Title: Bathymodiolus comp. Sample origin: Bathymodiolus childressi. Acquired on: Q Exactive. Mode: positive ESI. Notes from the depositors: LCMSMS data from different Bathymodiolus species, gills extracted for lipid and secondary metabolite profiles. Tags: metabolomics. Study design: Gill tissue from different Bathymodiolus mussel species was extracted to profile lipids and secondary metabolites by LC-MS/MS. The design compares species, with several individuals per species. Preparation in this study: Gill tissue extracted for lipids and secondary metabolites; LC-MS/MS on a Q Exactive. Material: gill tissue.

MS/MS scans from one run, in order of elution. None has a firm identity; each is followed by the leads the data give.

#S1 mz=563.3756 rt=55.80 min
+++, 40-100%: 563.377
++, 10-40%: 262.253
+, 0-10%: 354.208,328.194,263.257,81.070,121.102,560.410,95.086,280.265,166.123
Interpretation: The ion is C27H56NaO10+. Another ion of the same compound would help confirm this.

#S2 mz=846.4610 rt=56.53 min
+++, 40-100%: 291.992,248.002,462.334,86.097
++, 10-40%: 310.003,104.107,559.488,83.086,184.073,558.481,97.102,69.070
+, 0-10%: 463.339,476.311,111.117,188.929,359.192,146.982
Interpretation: Small ions: 111.117 C8H15+, 104.107 C5H14NO+, 97.102 C7H13+, 86.097 C5H12N+, 83.086 C6H11+, 69.070 C5H9+. Possible markers: 104.107 (choline). Formula: undetermined. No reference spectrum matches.

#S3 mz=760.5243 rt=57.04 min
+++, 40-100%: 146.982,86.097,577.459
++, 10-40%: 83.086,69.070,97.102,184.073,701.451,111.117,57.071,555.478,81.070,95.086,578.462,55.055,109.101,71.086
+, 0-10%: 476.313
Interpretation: C42H76NNaO7P+; most likely C42H76NO7P as [M+Na]+. No structure assigned. Class: Glycerophospholipids.
Fragment ions: 55.055 C4H7+ | 57.071 C4H9+ | 69.070 C5H9+ | 71.086 C5H11+ | 81.070 C6H9+ | 83.086 C6H11+ | 86.097 C5H12N+ | 95.086 C7H11+ | 97.102 C7H13+ | 109.101 C8H13+ | 111.117 C8H15+ | 146.982 C2H5NaO4P+ | 476.313 C22H48NNaO6P+

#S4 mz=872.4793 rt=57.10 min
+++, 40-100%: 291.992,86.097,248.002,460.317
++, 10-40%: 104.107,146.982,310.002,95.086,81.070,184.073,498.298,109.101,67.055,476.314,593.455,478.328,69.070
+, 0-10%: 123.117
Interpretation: Small ions: 123.117 C9H15+, 109.101 C8H13+, 104.107 C5H14NO+, 95.086 C7H11+, 86.097 C5H12N+, 81.070 C6H9+, 69.070 C5H9+, 67.055 C5H7+. Possible markers: 104.107 (choline). Formula: undetermined. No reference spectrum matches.

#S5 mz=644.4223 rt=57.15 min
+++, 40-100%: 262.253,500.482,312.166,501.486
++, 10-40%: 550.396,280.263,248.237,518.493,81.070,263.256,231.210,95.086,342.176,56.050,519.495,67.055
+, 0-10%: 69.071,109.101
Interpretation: Small ions: 109.101 C8H13+, 95.086 C7H11+, 81.070 C6H9+, 69.071 C5H9+, 67.055 C5H7+. Formula: undetermined. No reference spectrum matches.

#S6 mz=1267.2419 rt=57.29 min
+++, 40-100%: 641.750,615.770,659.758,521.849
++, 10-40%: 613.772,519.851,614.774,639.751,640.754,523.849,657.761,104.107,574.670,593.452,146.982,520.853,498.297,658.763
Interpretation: Small ions: 104.107 C5H14NO+. Possible markers: 104.107 (choline). Formula: undetermined. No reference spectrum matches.

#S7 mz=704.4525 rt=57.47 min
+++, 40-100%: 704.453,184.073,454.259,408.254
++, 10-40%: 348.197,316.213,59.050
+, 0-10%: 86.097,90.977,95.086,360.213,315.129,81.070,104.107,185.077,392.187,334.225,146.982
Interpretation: Small ions: 104.107 C5H14NO+, 95.086 C7H11+, 86.097 C5H12N+, 81.070 C6H9+, 59.050 C3H7O+. Formula: undetermined. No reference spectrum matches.

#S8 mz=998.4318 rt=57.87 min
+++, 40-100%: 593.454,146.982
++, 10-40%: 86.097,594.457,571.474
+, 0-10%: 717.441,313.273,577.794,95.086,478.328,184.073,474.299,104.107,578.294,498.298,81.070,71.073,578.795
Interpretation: Small ions: 104.107 C5H14NO+, 95.086 C7H11+, 86.097 C5H12N+. Formula: undetermined. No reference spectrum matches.

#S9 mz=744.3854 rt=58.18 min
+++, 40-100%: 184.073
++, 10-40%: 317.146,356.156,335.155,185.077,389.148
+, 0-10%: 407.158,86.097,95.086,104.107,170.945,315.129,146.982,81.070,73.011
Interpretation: Small ions: 104.107 C5H14NO+, 95.086 C7H11+, 86.097 C5H12N+. Formula: undetermined. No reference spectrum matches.

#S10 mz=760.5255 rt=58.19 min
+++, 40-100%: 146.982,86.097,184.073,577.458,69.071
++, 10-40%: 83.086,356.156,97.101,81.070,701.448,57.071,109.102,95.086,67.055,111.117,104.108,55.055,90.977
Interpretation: C42H76NNaO7P+; most likely C42H76NO7P as [M+Na]+. No structure assigned. Class: Glycerophospholipids.
Fragment ions: 55.055 C4H7+ | 57.071 C4H9+ | 67.055 C5H7+ | 69.071 C5H9+ | 81.070 C6H9+ | 83.086 C6H11+ | 86.097 C5H12N+ | 95.086 C7H11+ | 97.101 C7H13+ | 104.108 C5H14NO+ | 109.102 C8H13+ | 111.117 C8H15+ | 146.982 C2H5NaO4P+

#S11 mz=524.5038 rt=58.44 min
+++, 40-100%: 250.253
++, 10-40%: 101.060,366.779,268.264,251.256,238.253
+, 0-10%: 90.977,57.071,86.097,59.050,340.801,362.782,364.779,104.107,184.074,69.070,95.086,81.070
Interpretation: C33H66NO3+; most likely C33H65NO3 as [M+H]+. No structure assigned. Class: Sphingolipids.
Fragment ions: 57.071 C4H9+ | 59.050 C3H7O+ | 69.070 C5H9+ | 86.097 C5H12N+ | 101.060 C5H9O2+ | 104.107 C5H14NO+ | 250.253 C17H32N+ | 268.264 C17H34NO+

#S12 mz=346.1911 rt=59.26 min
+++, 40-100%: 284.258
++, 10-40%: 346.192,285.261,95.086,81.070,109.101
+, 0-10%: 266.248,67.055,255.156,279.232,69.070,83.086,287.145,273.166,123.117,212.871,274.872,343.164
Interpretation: Small ions: 123.117 C9H15+, 109.101 C8H13+, 95.086 C7H11+, 83.086 C6H11+, 81.070 C6H9+, 69.070 C5H9+, 67.055 C5H7+. Formula: undetermined. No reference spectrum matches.

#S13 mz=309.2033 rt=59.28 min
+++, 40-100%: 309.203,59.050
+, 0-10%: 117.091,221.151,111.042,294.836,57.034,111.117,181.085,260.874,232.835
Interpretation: [M+Na]+ of C16H30O4; a weak lead is 2,2,4-Trimethyl-1,3-pentadienol diisobutyrate, CC(C)C(=O)OCC(C)(C)C(OC(=O)C(C)C)C(C)C or something close to it.
Possible structures for C16H30O4 [M+Na]+ (probability): 2,2,4-Trimethyl-1,3-pentadienol diisobutyrate, CC(C)C(=O)OCC(C)(C)C(OC(=O)C(C)C)C(C)C 30% | other 70%
Fragment ions: 57.034 C3H5O+ | 59.050 C3H7O+ | 111.042 C4H8NaO2+ (C12H22O2 lost) | 111.117 C8H15+ (C8H15NaO4 lost) | 117.091 C6H13O2+ (C10H17NaO2 lost) | 221.151 C12H22NaO2+ (C4H8O2 lost) | 309.203 C16H30NaO4+ precursor

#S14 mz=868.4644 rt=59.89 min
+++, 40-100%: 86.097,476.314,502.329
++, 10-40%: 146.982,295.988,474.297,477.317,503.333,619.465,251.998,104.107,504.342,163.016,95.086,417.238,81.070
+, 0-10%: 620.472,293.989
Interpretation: Small ions: 104.107 C5H14NO+, 95.086 C7H11+, 86.097 C5H12N+, 81.070 C6H9+. Formula: undetermined. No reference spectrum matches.

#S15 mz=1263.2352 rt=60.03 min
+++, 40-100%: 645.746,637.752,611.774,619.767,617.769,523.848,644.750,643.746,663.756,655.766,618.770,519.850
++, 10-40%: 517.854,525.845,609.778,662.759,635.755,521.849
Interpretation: Formula: undetermined. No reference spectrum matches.

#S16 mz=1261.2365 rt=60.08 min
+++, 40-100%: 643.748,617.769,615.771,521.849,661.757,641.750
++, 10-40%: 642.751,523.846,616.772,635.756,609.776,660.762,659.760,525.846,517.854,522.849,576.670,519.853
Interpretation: Formula: undetermined. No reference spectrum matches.

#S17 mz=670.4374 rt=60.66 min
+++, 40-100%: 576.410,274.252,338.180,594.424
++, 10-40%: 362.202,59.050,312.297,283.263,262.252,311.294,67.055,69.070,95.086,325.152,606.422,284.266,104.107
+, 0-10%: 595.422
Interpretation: Mass differences fit CH2O2 + H2O to 606.422. Small ions: 104.107 C5H14NO+, 95.086 C7H11+, 69.070 C5H9+, 67.055 C5H7+, 59.050 C3H7O+. Formula: undetermined. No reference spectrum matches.

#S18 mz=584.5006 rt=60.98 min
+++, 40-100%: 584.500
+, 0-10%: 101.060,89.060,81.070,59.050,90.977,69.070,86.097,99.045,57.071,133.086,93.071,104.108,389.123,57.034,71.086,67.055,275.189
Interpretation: Small ions: 133.086 C6H13O3+, 104.108 C5H14NO+, 101.060 C5H9O2+, 99.045 C5H7O2+, 93.071 C7H9+, 89.060 C4H9O2+, 86.097 C5H12N+, 81.070 C6H9+, 71.086 C5H11+, 69.070 C5H9+, 67.055 C5H7+, 59.050 C3H7O+, 57.071 C4H9+, 57.034 C3H5O+. Possible markers: 133.086 (polyethylene glycol unit), 89.060 (polyethylene glycol unit), 86.097 (leucine or isoleucine immonium). Formula: undetermined. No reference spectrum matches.

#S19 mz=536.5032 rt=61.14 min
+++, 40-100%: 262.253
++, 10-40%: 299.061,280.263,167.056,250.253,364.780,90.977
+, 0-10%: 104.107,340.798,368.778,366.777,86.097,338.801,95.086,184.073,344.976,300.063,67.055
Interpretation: The ion is C34H66NO3+.

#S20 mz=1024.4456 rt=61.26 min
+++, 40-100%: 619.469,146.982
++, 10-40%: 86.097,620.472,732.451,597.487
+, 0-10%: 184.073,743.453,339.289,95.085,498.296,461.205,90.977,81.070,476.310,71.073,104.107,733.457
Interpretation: Small ions: 95.085 C7H11+, 86.097 C5H12N+. Formula: undetermined. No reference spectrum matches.

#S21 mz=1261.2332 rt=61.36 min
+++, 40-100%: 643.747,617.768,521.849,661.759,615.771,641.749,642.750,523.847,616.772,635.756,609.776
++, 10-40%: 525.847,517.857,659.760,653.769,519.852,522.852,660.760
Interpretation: Formula: undetermined. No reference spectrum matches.

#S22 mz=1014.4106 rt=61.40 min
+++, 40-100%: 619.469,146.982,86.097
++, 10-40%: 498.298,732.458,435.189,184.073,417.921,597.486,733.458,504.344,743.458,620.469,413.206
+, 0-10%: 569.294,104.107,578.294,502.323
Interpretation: Small ions: 104.107 C5H14NO+, 86.097 C5H12N+. Formula: undetermined. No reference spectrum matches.

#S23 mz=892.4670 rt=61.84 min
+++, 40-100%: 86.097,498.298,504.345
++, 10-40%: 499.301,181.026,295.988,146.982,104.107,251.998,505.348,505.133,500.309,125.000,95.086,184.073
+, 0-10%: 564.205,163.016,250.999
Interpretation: Small ions: 104.107 C5H14NO+, 95.086 C7H11+, 86.097 C5H12N+. Possible markers: 104.107 (choline). Formula: undetermined. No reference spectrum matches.

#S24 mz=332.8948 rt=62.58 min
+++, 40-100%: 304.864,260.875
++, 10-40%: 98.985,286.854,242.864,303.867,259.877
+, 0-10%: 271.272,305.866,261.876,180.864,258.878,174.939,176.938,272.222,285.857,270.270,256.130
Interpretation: Likely inorganic or metal-containing ion.

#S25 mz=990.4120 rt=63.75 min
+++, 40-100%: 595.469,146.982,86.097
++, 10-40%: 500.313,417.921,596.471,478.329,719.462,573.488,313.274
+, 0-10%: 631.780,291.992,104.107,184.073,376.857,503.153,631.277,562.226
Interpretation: Small ions: 104.107 C5H14NO+, 86.097 C5H12N+. Formula: undetermined. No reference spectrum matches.
